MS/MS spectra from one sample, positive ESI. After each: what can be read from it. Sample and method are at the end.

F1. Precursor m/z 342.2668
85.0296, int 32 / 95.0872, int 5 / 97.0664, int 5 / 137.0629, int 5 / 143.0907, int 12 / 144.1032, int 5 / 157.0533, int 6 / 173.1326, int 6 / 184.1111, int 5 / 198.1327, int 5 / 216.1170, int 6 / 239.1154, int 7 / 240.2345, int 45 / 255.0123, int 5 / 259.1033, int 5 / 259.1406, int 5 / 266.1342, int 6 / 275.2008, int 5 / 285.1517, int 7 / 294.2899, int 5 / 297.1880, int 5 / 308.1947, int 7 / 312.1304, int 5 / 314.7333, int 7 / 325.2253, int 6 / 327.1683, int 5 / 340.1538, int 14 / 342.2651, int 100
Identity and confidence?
Tentative composition C19H36NO4+. A better scan would help confirm this. It comes off at 337 s.

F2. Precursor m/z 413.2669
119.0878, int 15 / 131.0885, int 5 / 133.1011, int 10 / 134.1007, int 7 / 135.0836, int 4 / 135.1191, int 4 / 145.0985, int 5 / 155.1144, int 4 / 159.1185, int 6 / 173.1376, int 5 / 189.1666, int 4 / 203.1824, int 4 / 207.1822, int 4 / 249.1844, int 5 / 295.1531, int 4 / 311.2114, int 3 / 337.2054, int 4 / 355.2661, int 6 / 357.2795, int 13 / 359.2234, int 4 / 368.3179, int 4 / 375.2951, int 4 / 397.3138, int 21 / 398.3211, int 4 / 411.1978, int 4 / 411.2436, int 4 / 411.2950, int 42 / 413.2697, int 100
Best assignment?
Tentative composition C24H38NaO4+. A better scan would help confirm this. It comes off at 358 s.

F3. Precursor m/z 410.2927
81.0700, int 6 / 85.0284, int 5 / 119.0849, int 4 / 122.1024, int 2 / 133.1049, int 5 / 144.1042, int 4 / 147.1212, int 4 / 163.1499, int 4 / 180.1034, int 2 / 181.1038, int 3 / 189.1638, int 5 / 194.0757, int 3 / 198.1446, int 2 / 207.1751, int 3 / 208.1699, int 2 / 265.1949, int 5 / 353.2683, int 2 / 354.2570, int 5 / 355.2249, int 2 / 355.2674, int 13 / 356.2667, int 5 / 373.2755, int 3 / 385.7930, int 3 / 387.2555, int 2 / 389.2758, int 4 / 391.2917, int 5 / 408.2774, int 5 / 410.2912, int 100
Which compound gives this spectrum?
Tentative composition C23H40NO5+. A better scan would help confirm this. It comes off at 360 s.

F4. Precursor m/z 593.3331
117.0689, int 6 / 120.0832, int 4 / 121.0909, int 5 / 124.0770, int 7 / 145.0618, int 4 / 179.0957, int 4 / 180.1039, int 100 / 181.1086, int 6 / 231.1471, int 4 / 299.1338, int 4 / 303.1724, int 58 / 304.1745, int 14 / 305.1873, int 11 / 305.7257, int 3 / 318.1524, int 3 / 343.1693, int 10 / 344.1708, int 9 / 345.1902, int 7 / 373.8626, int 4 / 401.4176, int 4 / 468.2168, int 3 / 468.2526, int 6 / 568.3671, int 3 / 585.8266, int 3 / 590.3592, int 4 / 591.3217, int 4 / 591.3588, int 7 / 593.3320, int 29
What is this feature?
Composition C33H45N4O6+; not identified further. It comes off at 361 s.

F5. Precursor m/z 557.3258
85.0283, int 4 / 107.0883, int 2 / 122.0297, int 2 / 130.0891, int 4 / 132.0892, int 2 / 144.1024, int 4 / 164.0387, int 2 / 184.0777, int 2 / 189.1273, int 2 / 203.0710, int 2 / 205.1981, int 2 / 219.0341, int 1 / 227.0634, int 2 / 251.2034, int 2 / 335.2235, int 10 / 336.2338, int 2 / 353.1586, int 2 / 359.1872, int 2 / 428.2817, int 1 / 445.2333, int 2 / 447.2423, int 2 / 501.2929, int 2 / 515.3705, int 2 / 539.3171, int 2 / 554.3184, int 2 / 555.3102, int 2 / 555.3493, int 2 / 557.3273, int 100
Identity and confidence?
Losses from the precursor: H2O to 539.3171, C5H7NO3 to 428.2817. Formula: undetermined. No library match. It comes off at 364 s.

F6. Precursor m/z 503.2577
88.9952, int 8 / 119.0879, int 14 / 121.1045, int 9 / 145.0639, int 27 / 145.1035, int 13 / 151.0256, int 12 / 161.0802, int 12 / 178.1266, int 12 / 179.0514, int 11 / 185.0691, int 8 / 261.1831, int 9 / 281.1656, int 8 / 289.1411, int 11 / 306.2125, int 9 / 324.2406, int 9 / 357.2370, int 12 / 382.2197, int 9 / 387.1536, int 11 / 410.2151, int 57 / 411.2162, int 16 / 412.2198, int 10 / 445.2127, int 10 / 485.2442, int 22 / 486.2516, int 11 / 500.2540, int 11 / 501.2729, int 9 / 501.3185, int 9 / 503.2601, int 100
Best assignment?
Losses from the precursor: H2O to 485.2442. Formula candidates: C27H39N2O5S+, score 0.27. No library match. It comes off at 394 s.

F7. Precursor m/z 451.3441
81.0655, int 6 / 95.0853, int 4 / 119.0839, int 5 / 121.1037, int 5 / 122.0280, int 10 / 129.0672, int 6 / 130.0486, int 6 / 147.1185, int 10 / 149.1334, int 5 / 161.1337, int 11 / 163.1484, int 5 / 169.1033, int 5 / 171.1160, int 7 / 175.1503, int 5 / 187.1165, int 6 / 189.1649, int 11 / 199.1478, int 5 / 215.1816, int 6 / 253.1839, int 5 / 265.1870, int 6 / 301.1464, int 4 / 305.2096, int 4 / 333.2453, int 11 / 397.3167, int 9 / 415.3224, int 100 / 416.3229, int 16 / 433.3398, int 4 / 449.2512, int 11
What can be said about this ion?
Tentative composition C27H47O5+. Confidence 0.82. It comes off at 400 s.
Peaks: 95.0853 C7H11+; 119.0839 C9H11+; 147.1185 C11H15+; 149.1334 C11H17+; 161.1337 C12H17+; 163.1484 C12H19+; 171.1160 C13H15+; 189.1649 C14H21+; 199.1478 C15H19+; 215.1816 C16H23+; 305.2096 C19H29O3+ (C8H18O2 lost); 333.2453 C21H33O3+ (C6H14O2 lost); 415.3224 C27H43O3+ (2 H2O lost)

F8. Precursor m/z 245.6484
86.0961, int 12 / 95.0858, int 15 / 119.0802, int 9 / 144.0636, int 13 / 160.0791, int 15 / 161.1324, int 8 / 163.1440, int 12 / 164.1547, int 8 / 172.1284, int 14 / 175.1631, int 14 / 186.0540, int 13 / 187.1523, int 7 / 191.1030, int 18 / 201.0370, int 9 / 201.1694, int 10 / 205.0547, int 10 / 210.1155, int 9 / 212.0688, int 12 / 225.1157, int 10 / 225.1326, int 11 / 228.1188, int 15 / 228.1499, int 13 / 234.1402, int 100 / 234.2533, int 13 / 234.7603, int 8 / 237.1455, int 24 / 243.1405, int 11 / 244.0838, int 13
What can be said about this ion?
Formula: undetermined. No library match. It comes off at 404 s.

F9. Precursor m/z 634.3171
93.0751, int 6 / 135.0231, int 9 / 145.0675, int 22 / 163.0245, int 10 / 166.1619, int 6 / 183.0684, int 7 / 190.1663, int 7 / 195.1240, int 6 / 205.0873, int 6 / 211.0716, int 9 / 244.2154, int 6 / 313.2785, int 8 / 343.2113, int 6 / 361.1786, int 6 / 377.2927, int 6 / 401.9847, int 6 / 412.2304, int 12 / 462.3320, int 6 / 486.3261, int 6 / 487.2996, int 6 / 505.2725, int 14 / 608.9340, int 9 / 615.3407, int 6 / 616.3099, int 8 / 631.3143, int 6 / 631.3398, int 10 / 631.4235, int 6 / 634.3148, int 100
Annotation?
Losses from the precursor: H2O to 616.3099, C5H7NO3 to 505.2725. Formula candidates: C32H48N3O8S+, score 0.08. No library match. It comes off at 424 s.

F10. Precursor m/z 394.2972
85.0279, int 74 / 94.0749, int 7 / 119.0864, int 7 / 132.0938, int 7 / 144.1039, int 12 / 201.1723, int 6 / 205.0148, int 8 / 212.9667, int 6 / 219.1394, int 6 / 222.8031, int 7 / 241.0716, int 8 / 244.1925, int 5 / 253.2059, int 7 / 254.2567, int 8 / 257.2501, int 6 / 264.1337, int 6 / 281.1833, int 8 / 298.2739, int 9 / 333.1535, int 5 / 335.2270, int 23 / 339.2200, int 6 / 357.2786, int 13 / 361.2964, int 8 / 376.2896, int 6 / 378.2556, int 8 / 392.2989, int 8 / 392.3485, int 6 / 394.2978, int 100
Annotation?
Tentative composition C23H40NO4+. A better scan would help confirm this. It comes off at 426 s.

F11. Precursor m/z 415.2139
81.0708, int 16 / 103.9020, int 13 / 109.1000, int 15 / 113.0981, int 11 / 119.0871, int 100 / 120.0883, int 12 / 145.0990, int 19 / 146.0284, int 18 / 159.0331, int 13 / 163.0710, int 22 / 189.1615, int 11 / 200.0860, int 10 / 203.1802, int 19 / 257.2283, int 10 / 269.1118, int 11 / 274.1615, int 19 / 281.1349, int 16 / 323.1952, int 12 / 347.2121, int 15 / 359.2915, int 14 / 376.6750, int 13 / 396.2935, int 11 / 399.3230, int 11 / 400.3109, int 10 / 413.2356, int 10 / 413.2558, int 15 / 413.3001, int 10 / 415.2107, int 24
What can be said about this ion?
Tentative composition C24H31O6+. A better scan would help confirm this. Much of the strong signal is not assigned to this ion. It comes off at 430 s.

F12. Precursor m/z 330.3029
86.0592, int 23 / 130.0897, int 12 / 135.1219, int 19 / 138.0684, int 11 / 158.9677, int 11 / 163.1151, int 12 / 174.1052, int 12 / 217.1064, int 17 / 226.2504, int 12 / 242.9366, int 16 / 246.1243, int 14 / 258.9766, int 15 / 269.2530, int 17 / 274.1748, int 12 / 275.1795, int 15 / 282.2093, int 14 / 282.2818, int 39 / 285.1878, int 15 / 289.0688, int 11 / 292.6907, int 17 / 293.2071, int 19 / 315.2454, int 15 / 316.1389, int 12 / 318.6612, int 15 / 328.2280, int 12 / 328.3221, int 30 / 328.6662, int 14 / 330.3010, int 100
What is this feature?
Tentative composition C19H40NO3+. A better scan would help confirm this. Much of the strong signal is not assigned to this ion. It comes off at 431 s.

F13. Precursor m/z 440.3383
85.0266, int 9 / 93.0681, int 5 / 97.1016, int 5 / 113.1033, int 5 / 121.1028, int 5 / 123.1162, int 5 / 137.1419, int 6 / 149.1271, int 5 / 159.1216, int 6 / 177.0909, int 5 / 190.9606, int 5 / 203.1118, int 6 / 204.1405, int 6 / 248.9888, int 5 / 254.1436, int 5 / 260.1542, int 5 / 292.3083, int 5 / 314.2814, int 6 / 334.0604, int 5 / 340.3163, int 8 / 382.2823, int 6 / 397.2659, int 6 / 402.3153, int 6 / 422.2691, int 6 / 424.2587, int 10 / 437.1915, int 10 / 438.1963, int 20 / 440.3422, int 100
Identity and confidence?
Small ions: 149.1271 C6H17N2O2+, 121.1028 C9H13+, 97.1016 C7H13+. Formula: undetermined. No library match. It comes off at 438 s.

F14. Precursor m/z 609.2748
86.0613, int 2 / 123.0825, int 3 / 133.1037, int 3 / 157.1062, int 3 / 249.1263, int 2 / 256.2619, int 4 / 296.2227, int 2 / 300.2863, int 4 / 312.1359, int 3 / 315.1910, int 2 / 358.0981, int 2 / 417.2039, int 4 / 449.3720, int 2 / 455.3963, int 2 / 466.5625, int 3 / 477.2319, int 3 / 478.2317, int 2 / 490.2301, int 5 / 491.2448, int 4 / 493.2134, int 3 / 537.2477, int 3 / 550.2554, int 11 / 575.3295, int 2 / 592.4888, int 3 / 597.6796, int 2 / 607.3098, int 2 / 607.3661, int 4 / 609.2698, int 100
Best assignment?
Losses from the precursor: C5H8O4 to 477.2319. Small ions: 86.0613 C4H8NO+. Formula: undetermined. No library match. It comes off at 443 s.

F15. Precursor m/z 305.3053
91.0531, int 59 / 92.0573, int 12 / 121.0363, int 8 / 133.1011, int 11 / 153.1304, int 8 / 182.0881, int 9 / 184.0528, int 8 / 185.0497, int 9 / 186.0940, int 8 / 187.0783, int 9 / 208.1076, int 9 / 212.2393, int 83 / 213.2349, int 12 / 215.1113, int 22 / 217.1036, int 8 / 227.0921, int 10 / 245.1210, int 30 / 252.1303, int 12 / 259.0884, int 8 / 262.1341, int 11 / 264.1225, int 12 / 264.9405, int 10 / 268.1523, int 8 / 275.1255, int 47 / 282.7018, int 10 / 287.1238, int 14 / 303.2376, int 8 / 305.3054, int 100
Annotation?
Tentative composition C21H38N+. The selected precursor is its M+1 isotope peak. It comes off at 444 s.

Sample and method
Organism: Mus musculus
MS platform: maXis
Run details: treatment: high-fat diet; antibiotics: none; extract: ethanol-water (9:1); genotype: Cd8a knockout; method: reverse phase C18, ESI positive, maXis Impact HD; material: feces; strain: C57Bl/6; time: 11 months; health: NASH, HCC, CD8KO
Data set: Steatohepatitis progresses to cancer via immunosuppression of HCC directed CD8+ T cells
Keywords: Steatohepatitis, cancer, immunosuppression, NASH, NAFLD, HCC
